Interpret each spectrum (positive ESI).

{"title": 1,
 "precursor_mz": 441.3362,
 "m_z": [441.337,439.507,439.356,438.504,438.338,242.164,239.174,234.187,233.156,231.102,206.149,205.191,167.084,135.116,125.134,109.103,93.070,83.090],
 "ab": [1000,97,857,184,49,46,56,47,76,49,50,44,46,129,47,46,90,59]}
Best ion formula, uncertain: C29H45O3+. RT = 8.2 min

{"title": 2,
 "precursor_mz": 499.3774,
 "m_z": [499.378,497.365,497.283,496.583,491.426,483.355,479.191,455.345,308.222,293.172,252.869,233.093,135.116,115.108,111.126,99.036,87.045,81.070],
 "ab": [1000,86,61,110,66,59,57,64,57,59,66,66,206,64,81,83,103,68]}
Best ion formula, uncertain: C32H51O4+. RT = 8.1 min

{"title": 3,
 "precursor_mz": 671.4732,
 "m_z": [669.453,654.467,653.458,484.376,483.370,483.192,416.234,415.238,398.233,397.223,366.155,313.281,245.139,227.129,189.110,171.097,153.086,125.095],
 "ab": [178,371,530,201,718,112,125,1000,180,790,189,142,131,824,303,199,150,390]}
Ion formula C37H67O10+; adduct and structure open. A better scan would help confirm this. RT = 8.1 min

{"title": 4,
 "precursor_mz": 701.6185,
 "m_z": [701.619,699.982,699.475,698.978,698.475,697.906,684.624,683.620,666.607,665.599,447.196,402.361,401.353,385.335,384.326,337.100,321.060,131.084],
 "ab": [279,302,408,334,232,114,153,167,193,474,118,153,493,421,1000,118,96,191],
 "ion": ["precursor","","","","","","","","C44H78N2O2+•","C44H77N2O2+","","C26H46N2O+•","C26H45N2O+","C26H43NO+•","C26H42NO+","","",""]}
C44H81N2O4+; most likely C44H80N2O4 as [M+H]+. No structure assigned. (p = 0.79). RT = 8.1 min.
Possible structures for C44H80N2O4 [M+H]+ (probability): CCCCCCC(O)CCCCCCCCCCC(=O)NCc1cccc(CNC(=O)CCCCCCCCCCC(O)CCCCCC)c1 (0.29) | 1-N,3-N-bis(12-hydroxyoctadecyl)benzene-1,3-dicarboxamide, CCCCCCC(O)CCCCCCCCCCCNC(=O)c1cccc(C(=O)NCCCCCCCCCCCC(O)CCCCCC)c1 (0.04) | other (0.67)

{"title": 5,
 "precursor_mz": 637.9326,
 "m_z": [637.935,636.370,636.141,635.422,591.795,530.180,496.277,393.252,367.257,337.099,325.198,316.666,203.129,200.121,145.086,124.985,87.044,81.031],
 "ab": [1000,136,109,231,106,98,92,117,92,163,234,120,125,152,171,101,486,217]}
By mass alone: 145.086 C7H13O3+, 87.044 C4H7O2+. RT = 8.1 min

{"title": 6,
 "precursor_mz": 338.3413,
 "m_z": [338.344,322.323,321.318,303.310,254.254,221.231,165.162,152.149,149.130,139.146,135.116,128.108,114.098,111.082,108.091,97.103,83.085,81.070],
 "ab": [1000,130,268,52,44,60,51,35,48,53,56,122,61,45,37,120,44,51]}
Ion formula C22H44NO+; adduct and structure open. RT = 8.4 min

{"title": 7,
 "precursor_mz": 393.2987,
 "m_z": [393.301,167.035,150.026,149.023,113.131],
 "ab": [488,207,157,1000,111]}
C22H42NaO4+; most likely C22H42O4 as [M+Na]+. No structure assigned. RT = 8.3 min

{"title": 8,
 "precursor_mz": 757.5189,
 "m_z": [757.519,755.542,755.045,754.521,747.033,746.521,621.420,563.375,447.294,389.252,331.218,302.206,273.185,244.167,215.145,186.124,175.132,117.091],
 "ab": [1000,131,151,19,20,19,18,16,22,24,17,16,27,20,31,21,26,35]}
Best ion formula, uncertain: C41H75NO9P+. The selected precursor is its M+1 isotope peak. RT = 8.4 min

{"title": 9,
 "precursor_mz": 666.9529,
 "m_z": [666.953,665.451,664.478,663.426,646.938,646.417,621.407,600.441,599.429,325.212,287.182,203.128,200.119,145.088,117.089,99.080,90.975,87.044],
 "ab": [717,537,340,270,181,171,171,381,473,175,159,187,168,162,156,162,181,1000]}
By mass alone: 99.080 C6H11O+, 87.044 C4H7O2+. RT = 8.3 min

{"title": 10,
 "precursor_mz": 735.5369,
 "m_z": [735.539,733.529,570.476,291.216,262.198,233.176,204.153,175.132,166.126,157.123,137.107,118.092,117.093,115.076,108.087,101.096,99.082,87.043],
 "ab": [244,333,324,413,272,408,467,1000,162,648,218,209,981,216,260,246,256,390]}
By mass alone: 157.123 C9H17O2+, 137.107 C8H13N2+, 115.076 C6H11O2+, 101.096 C6H13O+. RT = 8.4 min

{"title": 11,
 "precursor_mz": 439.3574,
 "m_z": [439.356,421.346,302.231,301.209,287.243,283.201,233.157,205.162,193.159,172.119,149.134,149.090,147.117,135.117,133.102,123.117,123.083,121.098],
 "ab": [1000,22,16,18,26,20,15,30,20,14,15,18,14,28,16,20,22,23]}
Best ion formula, uncertain: C30H47O2+. RT = 8.2 min

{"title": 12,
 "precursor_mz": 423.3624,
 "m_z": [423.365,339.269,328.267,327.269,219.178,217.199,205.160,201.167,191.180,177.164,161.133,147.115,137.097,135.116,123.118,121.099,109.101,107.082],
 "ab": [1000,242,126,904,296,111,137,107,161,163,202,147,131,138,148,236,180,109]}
By mass alone: 161.133 C12H17+, 137.097 C9H13O+, 135.116 C10H15+, 109.101 C8H13+. RT = 8.3 min

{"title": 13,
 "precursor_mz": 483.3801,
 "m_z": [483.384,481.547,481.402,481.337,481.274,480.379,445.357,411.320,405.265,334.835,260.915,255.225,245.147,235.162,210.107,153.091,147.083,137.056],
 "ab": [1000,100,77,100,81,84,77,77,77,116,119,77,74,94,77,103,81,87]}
Best ion formula, uncertain: C32H51O3+. A better scan would help confirm this. RT = 8.2 min

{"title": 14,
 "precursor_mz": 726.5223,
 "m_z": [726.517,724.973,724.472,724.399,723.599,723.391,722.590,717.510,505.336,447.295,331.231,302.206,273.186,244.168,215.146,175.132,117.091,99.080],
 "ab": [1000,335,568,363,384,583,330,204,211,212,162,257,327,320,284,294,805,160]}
By mass alone: 117.091 C6H13O2+. RT = 8.2 min

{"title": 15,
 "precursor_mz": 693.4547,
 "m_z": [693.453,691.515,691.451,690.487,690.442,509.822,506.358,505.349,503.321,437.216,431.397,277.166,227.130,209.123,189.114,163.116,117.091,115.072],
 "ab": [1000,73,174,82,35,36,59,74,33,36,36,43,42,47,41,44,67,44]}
Ion formula C37H66NaO10+; adduct and structure open. A better scan would help confirm this. RT = 8.1 min

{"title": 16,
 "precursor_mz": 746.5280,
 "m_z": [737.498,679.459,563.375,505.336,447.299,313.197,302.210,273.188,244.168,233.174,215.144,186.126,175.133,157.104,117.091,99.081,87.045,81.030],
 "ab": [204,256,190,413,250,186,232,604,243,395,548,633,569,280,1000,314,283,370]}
By mass alone: 99.081 C6H11O+, 87.045 C4H7O2+. RT = 8.4 min

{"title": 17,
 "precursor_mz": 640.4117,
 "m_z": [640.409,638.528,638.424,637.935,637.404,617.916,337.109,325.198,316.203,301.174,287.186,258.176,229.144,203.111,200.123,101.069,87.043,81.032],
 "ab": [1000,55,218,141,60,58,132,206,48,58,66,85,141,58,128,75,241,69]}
By mass alone: 87.043 C4H7O2+. RT = 8.1 min

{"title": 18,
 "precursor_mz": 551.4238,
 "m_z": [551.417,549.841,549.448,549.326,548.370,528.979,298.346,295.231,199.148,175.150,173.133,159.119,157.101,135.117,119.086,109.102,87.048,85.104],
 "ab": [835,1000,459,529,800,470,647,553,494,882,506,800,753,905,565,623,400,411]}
Best ion formula, uncertain: C40H55O+. RT = 8.2 min

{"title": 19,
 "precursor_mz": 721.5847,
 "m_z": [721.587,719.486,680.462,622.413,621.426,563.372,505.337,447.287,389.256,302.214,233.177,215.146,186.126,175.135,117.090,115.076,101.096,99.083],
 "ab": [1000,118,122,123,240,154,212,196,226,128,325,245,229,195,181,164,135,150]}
By mass alone: 115.076 C6H11O2+, 101.096 C6H13O+. RT = 8.2 min

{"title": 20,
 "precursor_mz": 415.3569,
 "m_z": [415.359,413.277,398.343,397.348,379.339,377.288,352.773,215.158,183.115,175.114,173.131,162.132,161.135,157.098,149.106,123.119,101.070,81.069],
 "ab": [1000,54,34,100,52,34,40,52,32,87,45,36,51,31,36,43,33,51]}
Best ion formula, uncertain: C28H47O2+. RT = 8.2 min

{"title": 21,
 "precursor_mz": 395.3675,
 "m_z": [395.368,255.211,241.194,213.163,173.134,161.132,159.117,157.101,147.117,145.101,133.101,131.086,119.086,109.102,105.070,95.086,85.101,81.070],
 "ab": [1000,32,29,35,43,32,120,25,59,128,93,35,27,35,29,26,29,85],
 "ion": ["precursor","C19H27+","C18H25+","C16H21+","","C12H17+","C12H15+","C12H13+","C11H15+","C11H13+","C10H13+","C10H11+","C9H11+","C8H13+","C8H9+","","C6H13+","C6H9+"]}
Best ion formula, uncertain: C29H47+. Likely class: Steroids and steroid derivatives. (p = 0.88). RT = 8.3 min.
Possible structures (probability): Ikshusterol, CCC(CCC(C)C1CCC2C3C(O)C=C4CC(O)CCC4(C)C3CCC12C)C(C)C as [M+H-2H2O]+ (0.19) | Stigmast-4-ene-3,6-diol, CCC(CCC(C)C1CCC2C3CC(O)C4=CC(O)CCC4(C)C3CCC12C)C(C)C as [M+H-2H2O]+ (0.04) | CCC(CCC(C)C1CCC2C3C=CC4=CC=CCC4(C)C3CCC12C)C(C)C as [M+H]+ (0.04) | other (0.73)

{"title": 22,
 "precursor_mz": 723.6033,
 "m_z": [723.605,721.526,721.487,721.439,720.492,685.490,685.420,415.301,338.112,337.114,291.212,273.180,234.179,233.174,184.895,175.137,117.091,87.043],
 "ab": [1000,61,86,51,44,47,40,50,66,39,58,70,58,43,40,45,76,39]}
Best ion formula, uncertain: C44H80N2NaO4+. This ion alone may not settle the call. RT = 8.1 min

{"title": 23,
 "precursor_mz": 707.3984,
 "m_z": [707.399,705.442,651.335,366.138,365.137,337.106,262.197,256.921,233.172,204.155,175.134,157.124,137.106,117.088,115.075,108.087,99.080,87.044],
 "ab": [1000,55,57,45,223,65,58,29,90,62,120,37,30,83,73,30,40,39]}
Losses from the precursor: C4H8 to 651.335. By mass alone: 115.075 C6H11O2+, 87.044 C4H7O2+. RT = 8.3 min

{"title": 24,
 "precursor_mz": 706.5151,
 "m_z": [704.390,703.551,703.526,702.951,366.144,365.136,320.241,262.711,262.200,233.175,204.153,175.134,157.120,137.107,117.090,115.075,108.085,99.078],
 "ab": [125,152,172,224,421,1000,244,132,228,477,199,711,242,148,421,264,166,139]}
By mass alone: 137.107 C8H13N2+. RT = 8.2 min

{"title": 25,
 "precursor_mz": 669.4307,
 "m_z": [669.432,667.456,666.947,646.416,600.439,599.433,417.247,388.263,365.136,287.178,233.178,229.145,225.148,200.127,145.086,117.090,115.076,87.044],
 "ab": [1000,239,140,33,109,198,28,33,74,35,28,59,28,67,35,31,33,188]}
By mass alone: 115.076 C6H11O2+, 87.044 C4H7O2+. RT = 8.3 min

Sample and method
Organism: Homo sapiens
MS platform: maXis
Material: feces
Project: Danone fermentation study
Keywords: fecal, fermentation, fermented foods
